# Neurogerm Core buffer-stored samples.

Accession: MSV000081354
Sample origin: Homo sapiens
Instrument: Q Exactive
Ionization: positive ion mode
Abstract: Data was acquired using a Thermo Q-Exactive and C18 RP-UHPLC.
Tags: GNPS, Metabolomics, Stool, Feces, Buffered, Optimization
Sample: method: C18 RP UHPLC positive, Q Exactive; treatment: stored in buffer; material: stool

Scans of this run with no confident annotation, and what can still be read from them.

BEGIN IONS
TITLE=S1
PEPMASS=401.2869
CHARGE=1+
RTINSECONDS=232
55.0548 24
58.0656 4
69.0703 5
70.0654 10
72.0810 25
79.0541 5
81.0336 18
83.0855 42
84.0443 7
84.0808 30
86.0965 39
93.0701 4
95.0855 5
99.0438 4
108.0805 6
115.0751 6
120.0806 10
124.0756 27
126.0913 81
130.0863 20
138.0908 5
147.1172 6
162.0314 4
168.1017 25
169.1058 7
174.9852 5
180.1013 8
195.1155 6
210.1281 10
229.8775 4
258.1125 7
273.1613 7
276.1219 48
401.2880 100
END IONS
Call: By mass alone: 147.1172 C11H15+, 130.0863 C6H12NO2+, 126.0913 C7H12NO+, 124.0756 C7H10NO+, 120.0806 C8H10N+, 108.0805 C7H10N+, 95.0855 C7H11+, 93.0701 C7H9+, 86.0965 C5H12N+, 84.0808 C5H10N+, 84.0443 C4H6NO+, 83.0855 C6H11+, 81.0336 C5H5O+, 79.0541 C6H7+, 72.0810 C4H10N+, 70.0654 C4H8N+, 69.0703 C5H9+, 55.0548 C4H7+.

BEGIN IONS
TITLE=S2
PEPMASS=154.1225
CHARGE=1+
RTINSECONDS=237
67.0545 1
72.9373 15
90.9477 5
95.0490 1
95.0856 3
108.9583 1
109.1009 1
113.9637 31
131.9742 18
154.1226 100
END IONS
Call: Ion formula C9H16NO+; adduct and structure open. Possibly formed in the source.

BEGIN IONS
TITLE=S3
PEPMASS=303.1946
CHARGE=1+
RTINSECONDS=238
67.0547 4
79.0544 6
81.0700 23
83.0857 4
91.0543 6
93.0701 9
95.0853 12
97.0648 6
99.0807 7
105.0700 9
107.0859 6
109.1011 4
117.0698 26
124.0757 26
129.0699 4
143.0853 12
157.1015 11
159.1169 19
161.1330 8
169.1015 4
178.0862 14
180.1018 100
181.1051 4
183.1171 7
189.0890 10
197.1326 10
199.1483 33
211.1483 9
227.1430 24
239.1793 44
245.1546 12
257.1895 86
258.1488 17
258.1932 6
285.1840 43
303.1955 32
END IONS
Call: Ion formula C19H27O3+; adduct and structure open.
Peak assignments: 79.0544 = C6H7+ | 81.0700 = C6H9+ | 91.0543 = C7H7+ | 93.0701 = C7H9+ | 95.0853 = C7H11+ | 97.0648 = C6H9O+ | 99.0807 = C6H11O+ | 105.0700 = C8H9+ | 107.0859 = C8H11+ | 117.0698 = C9H9+ | 143.0853 = C11H11+ | 157.1015 = C12H13+ | 159.1169 = C12H15+ | 161.1330 = C12H17+ | 183.1171 = C14H15+ | 197.1326 = C15H17+ | 199.1483 = C15H19+ | 211.1483 = C16H19+ (C3H8O3 lost) | 227.1430 = C16H19O+ (C3H8O2 lost) | 239.1793 = C18H23+ (CH2O2 + H2O lost) | 245.1546 = C16H21O2+ (C3H6O lost) | 257.1895 = C18H25O+ (CH2O2 lost) | 285.1840 = C19H25O2+ (H2O lost) | 303.1955 = precursor
